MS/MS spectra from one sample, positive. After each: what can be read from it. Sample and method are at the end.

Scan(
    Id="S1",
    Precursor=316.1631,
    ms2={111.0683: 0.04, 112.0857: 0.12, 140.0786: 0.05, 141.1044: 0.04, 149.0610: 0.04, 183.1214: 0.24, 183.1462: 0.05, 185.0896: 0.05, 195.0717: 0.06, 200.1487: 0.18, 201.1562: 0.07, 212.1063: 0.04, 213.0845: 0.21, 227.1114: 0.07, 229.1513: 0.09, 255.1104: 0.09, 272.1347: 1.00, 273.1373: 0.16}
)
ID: Candidate ion formulas, none certain: C17H22N3O3+ 0.13. Elutes at 188 s.

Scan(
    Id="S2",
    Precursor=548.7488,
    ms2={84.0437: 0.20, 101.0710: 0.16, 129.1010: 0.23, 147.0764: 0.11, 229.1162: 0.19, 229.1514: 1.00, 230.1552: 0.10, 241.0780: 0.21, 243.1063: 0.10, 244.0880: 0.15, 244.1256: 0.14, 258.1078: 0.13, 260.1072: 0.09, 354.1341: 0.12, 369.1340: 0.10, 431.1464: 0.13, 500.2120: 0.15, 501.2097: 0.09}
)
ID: Low-mass fragments fit 101.0710 C4H9N2O+, 84.0437 C4H6NO+. Elutes at 189 s.

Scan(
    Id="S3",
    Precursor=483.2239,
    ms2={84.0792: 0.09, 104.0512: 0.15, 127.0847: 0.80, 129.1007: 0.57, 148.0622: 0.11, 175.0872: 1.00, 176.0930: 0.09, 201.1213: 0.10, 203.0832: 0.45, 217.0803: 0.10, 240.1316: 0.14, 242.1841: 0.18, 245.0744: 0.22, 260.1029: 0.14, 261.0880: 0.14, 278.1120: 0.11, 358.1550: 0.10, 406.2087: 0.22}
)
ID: Low-mass fragments fit 84.0792 C5H10N+. Elutes at 191 s.

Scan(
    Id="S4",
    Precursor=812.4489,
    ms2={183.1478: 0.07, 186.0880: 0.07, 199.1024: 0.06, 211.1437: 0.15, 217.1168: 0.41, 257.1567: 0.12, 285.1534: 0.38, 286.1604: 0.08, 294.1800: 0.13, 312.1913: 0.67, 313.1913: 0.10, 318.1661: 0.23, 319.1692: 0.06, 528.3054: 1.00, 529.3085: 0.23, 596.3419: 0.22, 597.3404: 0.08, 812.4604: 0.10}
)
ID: Likely formula C36H61N9O12 ([M+H]+, ion C36H62N9O12+). Elutes at 191 s.
Annotated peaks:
m/z 211.1437 C11H19N2O2+
m/z 183.1478 C10H19N2O+

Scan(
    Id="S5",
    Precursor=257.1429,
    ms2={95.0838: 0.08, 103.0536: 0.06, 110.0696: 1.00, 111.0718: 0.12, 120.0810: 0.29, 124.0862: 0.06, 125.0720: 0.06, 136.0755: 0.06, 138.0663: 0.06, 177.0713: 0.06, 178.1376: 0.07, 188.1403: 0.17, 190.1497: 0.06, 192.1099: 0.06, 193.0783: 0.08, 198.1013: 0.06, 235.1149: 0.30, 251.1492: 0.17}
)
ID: Ion formula probably C11H21N4OS+. This spectrum alone may not be enough to confirm it. Elutes at 194 s.

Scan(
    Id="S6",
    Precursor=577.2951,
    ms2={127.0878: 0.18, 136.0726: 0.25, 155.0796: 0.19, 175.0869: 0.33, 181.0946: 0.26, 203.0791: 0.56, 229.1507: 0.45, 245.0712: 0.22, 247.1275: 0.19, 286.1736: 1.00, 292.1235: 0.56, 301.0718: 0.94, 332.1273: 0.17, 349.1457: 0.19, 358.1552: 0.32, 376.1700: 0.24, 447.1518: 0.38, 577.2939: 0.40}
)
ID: Likely formula C27H40N6O8 ([M+H]+, ion C27H41N6O8+). Class: Polypeptides. Elutes at 194 s.
Annotated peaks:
m/z 358.1552 C15H24N3O7+
m/z 332.1273 C12H20N4O7+•
m/z 292.1235 C9H18N5O6+
m/z 286.1736 C13H24N3O4+
m/z 245.0712 C4H13N4O8+
m/z 203.0791 C11H11N2O2+
m/z 181.0946 C9H13N2O2+
m/z 155.0796 C7H11N2O2+
Possible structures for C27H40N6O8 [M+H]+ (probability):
CC(C)CC(NC(=O)C1CCCN1C(=O)CNC(=O)C(CCC(N)=O)NC(=O)C(N)Cc1ccc(O)cc1)C(=O)O (in silico) 0.08
CCC(C)C(NC(=O)C1CCCN1C(=O)CNC(=O)C(CCC(N)=O)NC(=O)C(N)Cc1ccc(O)cc1)C(=O)O (in silico) 0.03
not listed 0.89

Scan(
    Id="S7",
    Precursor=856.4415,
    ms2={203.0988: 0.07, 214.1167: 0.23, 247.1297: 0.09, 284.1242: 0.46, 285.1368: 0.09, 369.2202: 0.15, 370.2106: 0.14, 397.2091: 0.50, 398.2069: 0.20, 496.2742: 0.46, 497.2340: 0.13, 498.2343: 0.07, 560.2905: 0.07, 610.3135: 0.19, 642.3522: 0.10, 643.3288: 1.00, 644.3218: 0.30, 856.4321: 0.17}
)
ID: Likely formula C37H61N9O14 ([M+H]+, ion C37H62N9O14+). Class: Carboxylic acids and derivatives. This scan alone may not settle the call. Elutes at 194 s.
Annotated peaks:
m/z 856.4321 C37H62N9O14+ (precursor)
m/z 247.1297 C15H19O3+
m/z 214.1167 C9H16N3O3+

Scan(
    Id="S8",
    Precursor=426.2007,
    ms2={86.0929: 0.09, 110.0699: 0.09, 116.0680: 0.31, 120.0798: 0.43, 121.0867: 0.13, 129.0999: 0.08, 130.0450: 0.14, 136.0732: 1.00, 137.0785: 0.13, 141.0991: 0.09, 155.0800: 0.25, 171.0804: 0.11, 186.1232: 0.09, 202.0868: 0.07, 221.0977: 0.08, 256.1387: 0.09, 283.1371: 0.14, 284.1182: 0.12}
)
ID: Tentatively Phe-Tyr-Pro, NC(Cc1ccccc1)C(=O)NC(Cc1ccc(O)cc1)C(=O)N1CCCC1C(=O)O or a related isomer (C23H27N3O5, [M+H]+). Elutes at 194 s.
Annotated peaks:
m/z 284.1182 C21H16O+•
m/z 283.1371 C14H21NO5+•
m/z 155.0800 C7H11N2O2+
m/z 136.0732 C8H10NO+
m/z 129.0999 C6H13N2O+
m/z 121.0867 C8H11N+•
m/z 120.0798 C8H10N+
m/z 110.0699 C5H8N3+
Possible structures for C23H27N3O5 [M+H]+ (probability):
Phe-Tyr-Pro, NC(Cc1ccccc1)C(=O)NC(Cc1ccc(O)cc1)C(=O)N1CCCC1C(=O)O 0.55
Tyr-Phe-Pro, NC(Cc1ccc(O)cc1)C(=O)NC(Cc1ccccc1)C(=O)N1CCCC1C(=O)O 0.09
not listed 0.36

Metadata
Organism: Mus musculus
Mass spectrometer: maXis
Study design: Fecal cultures were incubated with microbially conjugated bile acids (amino acid conjugates of Gly, Ile, Leu, Phe, Tyr) at three concentrations. Blanks, extraction blanks, no-sample wells and unexposed fecal samples serve as controls.
Preparation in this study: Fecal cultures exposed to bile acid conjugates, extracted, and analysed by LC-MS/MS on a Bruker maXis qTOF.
Sample: material: fecal culture; method: LC-MS maXis; treatment: Ile-conjugated bile acid; dose: 50 uM
Project: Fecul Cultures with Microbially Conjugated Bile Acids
